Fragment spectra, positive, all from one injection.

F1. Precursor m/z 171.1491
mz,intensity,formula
55.055,57,C4H7+
61.976,39,
72.045,655,C3H6NO+
72.937,321,
83.085,96,C6H11+
88.932,63,
89.071,956,C3H9N2O+
90.948,169,
93.057,66,
93.104,44,
99.948,52,
106.943,88,
116.972,257,
147.970,125,
148.961,45,
171.149,999,C9H19N2O+ (precursor)
Call: Tentatively 3-Cyclohexyl-1,1-dimethylurea, CN(C)C(=O)NC1CCCCC1 (C9H18N2O, [M+H]+). Eluted at 9.5 min.
Candidates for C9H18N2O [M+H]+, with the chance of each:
3-Cyclohexyl-1,1-dimethylurea, CN(C)C(=O)NC1CCCCC1: 58%
other: 42%

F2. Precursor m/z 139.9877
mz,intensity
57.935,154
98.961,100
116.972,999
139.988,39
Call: Likely inorganic or metal-containing ion. Eluted at 9.5 min.

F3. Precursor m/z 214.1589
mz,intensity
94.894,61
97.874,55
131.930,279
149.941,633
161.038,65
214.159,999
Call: Likely inorganic or metal-containing ion. A better scan would help confirm this. Eluted at 9.6 min.

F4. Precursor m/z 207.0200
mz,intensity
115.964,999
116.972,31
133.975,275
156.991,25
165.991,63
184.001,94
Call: Likely inorganic or metal-containing ion. A better scan would help confirm this. Eluted at 9.7 min.

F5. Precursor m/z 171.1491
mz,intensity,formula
72.045,592,C3H6NO+
72.937,353,
77.907,39,
83.086,76,C6H11+
89.071,748,C3H9N2O+
90.947,70,
116.972,452,
139.987,71,
145.834,52,
147.969,88,
171.149,999,C9H19N2O+ (precursor)
Call: Tentatively 3-Cyclohexyl-1,1-dimethylurea, CN(C)C(=O)NC1CCCCC1 (C9H18N2O, [M+H]+). Eluted at 9.7 min.
Candidates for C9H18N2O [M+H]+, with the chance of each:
3-Cyclohexyl-1,1-dimethylurea, CN(C)C(=O)NC1CCCCC1: 58%
other: 42%

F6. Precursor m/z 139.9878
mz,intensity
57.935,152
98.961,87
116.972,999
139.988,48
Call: Likely inorganic or metal-containing ion. Eluted at 9.7 min.

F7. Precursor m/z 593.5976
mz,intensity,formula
59.050,58,C3H7O+
309.326,264,C20H41N2+
310.309,999,C20H40NO+
311.312,123,
327.337,274,C20H43N2O+
Call: Likely CCCCCCCCCCCCCCCCCC(=O)NCCNC(=O)CCCCCCCCCCCCCCCCC or a close isomer (C38H76N2O2, [M+H]+). Eluted at 9.8 min.
Candidates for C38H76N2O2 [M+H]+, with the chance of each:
CCCCCCCCCCCCCCCCCC(=O)NCCNC(=O)CCCCCCCCCCCCCCCCC: 75%
other: 25%

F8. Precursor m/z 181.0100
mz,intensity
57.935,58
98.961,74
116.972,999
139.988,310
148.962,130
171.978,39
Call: Likely inorganic or metal-containing ion. Eluted at 9.8 min.

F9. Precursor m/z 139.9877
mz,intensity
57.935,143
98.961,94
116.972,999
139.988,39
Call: Likely inorganic or metal-containing ion. Eluted at 9.9 min.

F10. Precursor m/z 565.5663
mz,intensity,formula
77.874,21,
228.906,21,
281.294,266,C18H37N2+
282.279,999,C18H36NO+
283.283,100,
299.306,174,C18H39N2O+
309.325,249,C20H41N2+
310.309,961,C20H40NO+
311.314,125,
327.337,179,C20H43N2O+
565.568,44,C36H73N2O2+ (precursor)
Call: Likely N-[2-(hexadecanoylamino)ethyl]octadecanamide, CCCCCCCCCCCCCCCCCC(=O)NCCNC(=O)CCCCCCCCCCCCCCC or a close isomer (C36H72N2O2, [M+H]+). Eluted at 9.9 min.
Candidates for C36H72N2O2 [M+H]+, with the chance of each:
N-[2-(hexadecanoylamino)ethyl]octadecanamide, CCCCCCCCCCCCCCCCCC(=O)NCCNC(=O)CCCCCCCCCCCCCCC: 73%
other: 27%

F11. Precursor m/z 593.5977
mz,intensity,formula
61.910,34,
200.899,35,
224.857,31,
302.143,36,
309.326,389,C20H41N2+
310.309,999,C20H40NO+
311.312,136,
327.336,249,C20H43N2O+
Call: Likely CCCCCCCCCCCCCCCCCC(=O)NCCNC(=O)CCCCCCCCCCCCCCCCC or a close isomer (C38H76N2O2, [M+H]+). Eluted at 9.9 min.
Candidates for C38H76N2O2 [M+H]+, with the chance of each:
CCCCCCCCCCCCCCCCCC(=O)NCCNC(=O)CCCCCCCCCCCCCCCCC: 75%
other: 25%

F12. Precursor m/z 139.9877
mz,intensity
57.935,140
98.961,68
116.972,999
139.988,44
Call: Likely inorganic or metal-containing ion. Eluted at 10.1 min.

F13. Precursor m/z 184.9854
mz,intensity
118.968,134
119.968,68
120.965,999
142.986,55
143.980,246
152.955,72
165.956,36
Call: Likely inorganic or metal-containing ion. Eluted at 10.1 min.

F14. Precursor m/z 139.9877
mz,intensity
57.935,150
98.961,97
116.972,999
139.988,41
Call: Likely inorganic or metal-containing ion. Eluted at 10.2 min.

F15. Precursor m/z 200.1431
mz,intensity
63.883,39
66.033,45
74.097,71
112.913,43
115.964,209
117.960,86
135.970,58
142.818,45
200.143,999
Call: Likely inorganic or metal-containing ion. Eluted at 10.2 min.

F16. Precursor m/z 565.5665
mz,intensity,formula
281.295,261,C18H37N2+
282.278,999,C18H36NO+
282.307,34,
283.282,81,
299.305,212,C18H39N2O+
309.327,251,C20H41N2+
310.309,881,C20H40NO+
311.314,106,
327.336,226,C20H43N2O+
419.740,21,
523.510,21,
565.568,45,C36H73N2O2+ (precursor)
Call: Likely N-[2-(hexadecanoylamino)ethyl]octadecanamide, CCCCCCCCCCCCCCCCCC(=O)NCCNC(=O)CCCCCCCCCCCCCCC or a close isomer (C36H72N2O2, [M+H]+). Likely class: Fatty Acyls. Eluted at 10.3 min.
Candidates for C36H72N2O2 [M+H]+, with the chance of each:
N-[2-(hexadecanoylamino)ethyl]octadecanamide, CCCCCCCCCCCCCCCCCC(=O)NCCNC(=O)CCCCCCCCCCCCCCC: 73%
other: 27%

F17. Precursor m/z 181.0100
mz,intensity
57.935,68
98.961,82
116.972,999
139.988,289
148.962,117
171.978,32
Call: Likely inorganic or metal-containing ion. Eluted at 10.4 min.

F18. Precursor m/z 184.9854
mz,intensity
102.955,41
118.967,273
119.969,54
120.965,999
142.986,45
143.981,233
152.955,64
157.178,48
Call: Likely inorganic or metal-containing ion. Eluted at 10.4 min.

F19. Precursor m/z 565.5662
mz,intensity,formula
54.985,45,
218.884,50,
240.847,54,
281.296,295,C18H37N2+
282.278,999,C18H36NO+
283.283,94,
296.330,52,C20H42N+
299.305,195,C18H39N2O+
309.327,216,C20H41N2+
310.309,909,C20H40NO+
327.338,110,C20H43N2O+
Call: Likely N-[2-(hexadecanoylamino)ethyl]octadecanamide, CCCCCCCCCCCCCCCCCC(=O)NCCNC(=O)CCCCCCCCCCCCCCC or a close isomer (C36H72N2O2, [M+H]+). Likely class: Fatty Acyls. Eluted at 10.5 min.
Candidates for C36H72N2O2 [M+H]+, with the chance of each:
N-[2-(hexadecanoylamino)ethyl]octadecanamide, CCCCCCCCCCCCCCCCCC(=O)NCCNC(=O)CCCCCCCCCCCCCCC: 73%
other: 27%

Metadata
Source: Rattus norvegicus
Acquired on: Q Exactive
Study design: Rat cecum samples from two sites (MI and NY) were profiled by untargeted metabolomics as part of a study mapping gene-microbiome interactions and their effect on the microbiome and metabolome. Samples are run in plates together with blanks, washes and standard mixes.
Sample: setting: site NY; extract: 50% MeOH; method: C18 reverse phase, positive mode, Q Exactive; material: cecum
Project: CMI - SEED - Cecum Metabolomics
Keywords: rat, cecum, SEED, CMI
